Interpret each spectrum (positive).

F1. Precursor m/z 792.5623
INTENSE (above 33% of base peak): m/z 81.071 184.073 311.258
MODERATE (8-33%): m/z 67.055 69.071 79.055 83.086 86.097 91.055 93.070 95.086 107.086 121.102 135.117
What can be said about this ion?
Small ions: 135.117 C10H15+, 121.102 C9H13+, 107.086 C8H11+, 95.086 C7H11+, 93.070 C7H9+, 91.055 C7H7+, 86.097 C5H12N+, 83.086 C6H11+, 81.071 C6H9+, 79.055 C6H7+, 69.071 C5H9+, 67.055 C5H7+. No formula scored well. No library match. Elutes at 710 s.

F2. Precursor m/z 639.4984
INTENSE (above 33% of base peak): m/z 67.055 [C5H7+] 79.055 [C6H7+] 81.070 [C6H9+] 93.070 [C7H9+] 95.086 [C7H11+] 105.070 [C8H9+] 107.086 [C8H11+] 109.102 [C8H13+] 119.086 [C9H11+] 121.101 [C9H13+] 131.086 [C10H11+] 133.101 [C10H13+] 145.101 [C11H13+] 639.499 [C41H67O5+ precursor]
Identity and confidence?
Best ion formula, uncertain: C41H67O5+. Elutes at 712 s.

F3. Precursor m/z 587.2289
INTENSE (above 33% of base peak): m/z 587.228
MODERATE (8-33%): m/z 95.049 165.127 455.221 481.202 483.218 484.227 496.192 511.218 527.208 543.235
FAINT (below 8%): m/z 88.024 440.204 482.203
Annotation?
Best ion formula, uncertain: C35H31N4O5+. Elutes at 725 s.

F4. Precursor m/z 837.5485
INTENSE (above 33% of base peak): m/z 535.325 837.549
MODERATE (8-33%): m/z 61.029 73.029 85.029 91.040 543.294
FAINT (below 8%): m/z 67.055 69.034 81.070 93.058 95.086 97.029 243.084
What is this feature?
Small ions: 97.029 C5H5O2+, 95.086 C7H11+, 91.040 C3H7O3+, 85.029 C4H5O2+, 81.070 C6H9+, 73.029 C3H5O2+, 69.034 C4H5O+, 61.029 C2H5O2+. No formula scored well. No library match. Elutes at 726 s.

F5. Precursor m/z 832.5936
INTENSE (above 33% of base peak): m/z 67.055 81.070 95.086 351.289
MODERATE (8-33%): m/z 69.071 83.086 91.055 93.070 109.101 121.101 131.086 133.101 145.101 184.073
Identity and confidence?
Small ions: 133.101 C10H13+, 131.086 C10H11+, 121.101 C9H13+, 95.086 C7H11+, 93.070 C7H9+, 91.055 C7H7+, 83.086 C6H11+, 81.070 C6H9+, 67.055 C5H7+. No formula scored well. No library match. Elutes at 727 s.

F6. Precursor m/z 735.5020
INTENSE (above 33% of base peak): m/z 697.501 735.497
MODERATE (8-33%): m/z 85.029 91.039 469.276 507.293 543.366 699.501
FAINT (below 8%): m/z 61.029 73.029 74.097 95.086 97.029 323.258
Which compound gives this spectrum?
Small ions: 97.029 C5H5O2+, 95.086 C7H11+, 91.039 C3H7O3+, 85.029 C4H5O2+, 74.097 C4H12N+, 73.029 C3H5O2+, 61.029 C2H5O2+. No formula scored well. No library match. Elutes at 730 s.

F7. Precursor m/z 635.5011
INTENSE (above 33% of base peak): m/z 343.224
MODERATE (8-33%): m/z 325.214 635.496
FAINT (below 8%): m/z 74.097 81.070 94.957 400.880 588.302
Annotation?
Small ions: 81.070 C6H9+, 74.097 C4H12N+. No formula scored well. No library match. Elutes at 733 s.

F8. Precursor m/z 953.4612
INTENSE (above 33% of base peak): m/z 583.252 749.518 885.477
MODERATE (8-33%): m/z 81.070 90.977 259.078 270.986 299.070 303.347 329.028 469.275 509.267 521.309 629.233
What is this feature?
Small ions: 81.070 C6H9+. No formula scored well. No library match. Elutes at 748 s.

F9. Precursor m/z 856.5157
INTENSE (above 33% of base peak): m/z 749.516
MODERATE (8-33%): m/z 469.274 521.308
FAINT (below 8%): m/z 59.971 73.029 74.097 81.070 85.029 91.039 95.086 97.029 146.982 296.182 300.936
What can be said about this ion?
Small ions: 95.086 C7H11+, 91.039 C3H7O3+, 85.029 C4H5O2+. No formula scored well. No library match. Elutes at 749 s.

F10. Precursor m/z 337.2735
INTENSE (above 33% of base peak): m/z 55.055 [C4H7+] 67.055 [C5H7+] 69.071 [C5H9+] 81.070 [C6H9+] 83.086 [C6H11+] 95.086 [C7H11+] 109.101 [C8H13+] 337.274 [C21H37O3+ precursor]
MODERATE (8-33%): m/z 57.034 [C3H5O+] 79.055 [C6H7+] 93.070 [C7H9+] 97.102 [C7H13+] 107.086 [C8H11+] 123.117 [C9H15+]
Which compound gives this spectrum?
A weak lead: MG 18:2, C21H38O4, [M+H-H2O]+. Elutes at 750 s.

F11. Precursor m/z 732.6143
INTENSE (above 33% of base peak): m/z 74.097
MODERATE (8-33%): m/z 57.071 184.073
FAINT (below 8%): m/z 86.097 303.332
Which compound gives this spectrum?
Small ions: 74.097 C4H12N+. Candidate ion formulas, none certain: C45H82NO6+, score 0.73. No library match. Elutes at 758 s.

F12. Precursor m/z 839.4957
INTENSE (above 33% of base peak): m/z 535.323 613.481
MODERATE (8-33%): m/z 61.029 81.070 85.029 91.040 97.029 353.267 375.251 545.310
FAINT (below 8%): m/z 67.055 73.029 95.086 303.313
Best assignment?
Small ions: 97.029 C5H5O2+, 95.086 C7H11+, 91.040 C3H7O3+, 85.029 C4H5O2+, 81.070 C6H9+, 73.029 C3H5O2+, 67.055 C5H7+, 61.029 C2H5O2+. No formula scored well. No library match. Elutes at 759 s.

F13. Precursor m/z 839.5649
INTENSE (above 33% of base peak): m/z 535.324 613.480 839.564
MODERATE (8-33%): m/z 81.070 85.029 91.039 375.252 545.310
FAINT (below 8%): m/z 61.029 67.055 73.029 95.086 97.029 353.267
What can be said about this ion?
Small ions: 97.029 C5H5O2+, 95.086 C7H11+, 91.039 C3H7O3+, 85.029 C4H5O2+, 81.070 C6H9+, 73.029 C3H5O2+, 67.055 C5H7+, 61.029 C2H5O2+. No formula scored well. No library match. Elutes at 759 s.

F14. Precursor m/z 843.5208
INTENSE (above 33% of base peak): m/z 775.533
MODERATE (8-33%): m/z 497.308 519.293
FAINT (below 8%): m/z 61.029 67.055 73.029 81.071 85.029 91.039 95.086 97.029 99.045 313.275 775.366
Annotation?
Small ions: 95.086 C7H11+, 85.029 C4H5O2+. No formula scored well. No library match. Elutes at 761 s.

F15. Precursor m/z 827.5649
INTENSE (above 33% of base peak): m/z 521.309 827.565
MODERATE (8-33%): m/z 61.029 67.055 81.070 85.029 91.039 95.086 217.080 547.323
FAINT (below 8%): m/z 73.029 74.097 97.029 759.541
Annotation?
Small ions: 97.029 C5H5O2+, 95.086 C7H11+, 91.039 C3H7O3+, 85.029 C4H5O2+, 81.070 C6H9+, 74.097 C4H12N+, 73.029 C3H5O2+, 67.055 C5H7+. No formula scored well. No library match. Elutes at 764 s.

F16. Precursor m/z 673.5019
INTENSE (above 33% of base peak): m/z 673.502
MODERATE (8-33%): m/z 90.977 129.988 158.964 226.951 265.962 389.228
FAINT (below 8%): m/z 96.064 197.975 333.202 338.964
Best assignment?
Likely inorganic or metal-containing ion. Elutes at 766 s.

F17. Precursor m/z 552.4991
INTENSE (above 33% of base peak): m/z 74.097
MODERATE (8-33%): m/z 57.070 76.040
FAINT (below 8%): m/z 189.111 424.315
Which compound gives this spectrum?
Candidate ion formulas, none certain: C34H66NO4+, score 0.85. If C34H66NO4+: peaks explained: 76.040 C2H6NO2+, 74.097 C4H12N+, 57.070 C4H9+. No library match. Elutes at 776 s.

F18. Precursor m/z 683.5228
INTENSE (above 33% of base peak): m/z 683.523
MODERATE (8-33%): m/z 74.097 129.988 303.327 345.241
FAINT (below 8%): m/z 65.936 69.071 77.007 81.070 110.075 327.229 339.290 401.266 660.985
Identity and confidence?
Small ions: 81.070 C6H9+, 74.097 C4H12N+. No formula scored well. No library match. Elutes at 778 s.

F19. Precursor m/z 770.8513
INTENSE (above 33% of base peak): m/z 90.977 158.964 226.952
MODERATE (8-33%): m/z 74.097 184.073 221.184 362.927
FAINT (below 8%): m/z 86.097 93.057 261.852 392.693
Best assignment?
Small ions: 86.097 C5H12N+, 74.097 C4H12N+. No formula scored well. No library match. Elutes at 785 s.

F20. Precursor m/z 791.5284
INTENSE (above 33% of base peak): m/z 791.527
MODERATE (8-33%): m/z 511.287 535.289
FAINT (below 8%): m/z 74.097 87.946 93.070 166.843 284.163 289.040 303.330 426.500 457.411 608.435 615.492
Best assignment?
Small ions: 93.070 C7H9+, 74.097 C4H12N+. No formula scored well. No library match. Elutes at 794 s.

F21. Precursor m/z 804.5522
INTENSE (above 33% of base peak): m/z 86.097 [C5H12N+] 146.982 [C2H5NaO4P+] 621.487
MODERATE (8-33%): m/z 57.071 [C4H9+] 67.055 [C5H7+] 71.086 [C5H11+] 74.097 [C4H12N+] 95.086 [C7H11+] 184.074
FAINT (below 8%): m/z 75.101 79.055 [C6H7+] 93.071 [C7H9+] 541.492 599.498
Identity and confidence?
Likely formula C44H80NO8P ([M+Na]+, ion C44H80NNaO8P+). Likely class: Glycerophospholipids. Elutes at 798 s.

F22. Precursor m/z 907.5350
INTENSE (above 33% of base peak): m/z 553.221 [C30H32N3NaO6+•]
MODERATE (8-33%): m/z 525.225 [C29H32N3NaO5+•] 629.235
FAINT (below 8%): m/z 90.977 100.884 123.999 157.897 185.952 226.951 303.327 364.394 524.221 553.121 553.320
What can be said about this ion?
Best ion formula, uncertain: C55H72N4NaO6+. Elutes at 799 s.
Chance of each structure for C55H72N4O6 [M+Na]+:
- Pheophytin-b, C=Cc1c(C)c2cc3nc(c4c5[nH]c(cc6nc(cc1[nH]2)C(C=O)=C6CC)c(C)c5C(=O)C4C(=O)OC)C(CCC(=O)OCC=C(C)CCCC(C)CCCC(C)CCCC(C)C)C3C 0.30
- none of these 0.70

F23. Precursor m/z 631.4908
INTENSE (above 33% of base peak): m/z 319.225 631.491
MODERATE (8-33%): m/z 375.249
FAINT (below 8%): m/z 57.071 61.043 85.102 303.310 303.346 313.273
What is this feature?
Composition C37H68NaO6+; not identified further. Elutes at 802 s.

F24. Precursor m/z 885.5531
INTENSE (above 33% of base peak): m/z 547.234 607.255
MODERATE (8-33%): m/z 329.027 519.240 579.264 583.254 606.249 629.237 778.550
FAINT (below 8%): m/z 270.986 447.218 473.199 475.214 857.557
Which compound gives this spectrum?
Best ion formula, uncertain: C55H73N4O6+. Elutes at 806 s.

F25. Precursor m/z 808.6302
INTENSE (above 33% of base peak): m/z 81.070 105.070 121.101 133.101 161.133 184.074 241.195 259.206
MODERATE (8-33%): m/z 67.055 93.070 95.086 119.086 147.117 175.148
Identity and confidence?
Small ions: 161.133 C12H17+, 133.101 C10H13+, 121.101 C9H13+, 119.086 C9H11+, 105.070 C8H9+, 95.086 C7H11+, 93.070 C7H9+, 81.070 C6H9+, 67.055 C5H7+. No formula scored well. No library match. Elutes at 808 s.

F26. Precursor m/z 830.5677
INTENSE (above 33% of base peak): m/z 86.097 [C5H12N+] 146.982 [C2H5NaO4P+] 647.501 [C34H73NaO7P+ loss of C12H9NO]
MODERATE (8-33%): m/z 71.074 91.054 [C7H7+] 105.070 [C8H9+] 184.073 273.001 303.319 339.290 [C21H39O3+] 402.334 625.524 [C44H67NO+•] 694.318 771.492
Which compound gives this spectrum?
Likely formula C46H82NO8P ([M+Na]+, ion C46H82NNaO8P+). Elutes at 830 s.

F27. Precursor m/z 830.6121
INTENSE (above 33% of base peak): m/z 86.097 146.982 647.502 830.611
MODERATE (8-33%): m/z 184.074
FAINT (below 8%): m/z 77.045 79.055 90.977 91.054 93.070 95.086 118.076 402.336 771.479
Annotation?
Small ions: 95.086 C7H11+, 93.070 C7H9+, 91.054 C7H7+, 86.097 C5H12N+, 79.055 C6H7+. No formula scored well. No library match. Elutes at 831 s.

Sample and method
Organism or sample type: Desmarestia viridis
Instrument: Q Exactive HF
Preparation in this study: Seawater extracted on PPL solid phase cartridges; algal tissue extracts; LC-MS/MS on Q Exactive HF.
Run details: material: algal tissue extract; setting: kelp forest site 2
Project: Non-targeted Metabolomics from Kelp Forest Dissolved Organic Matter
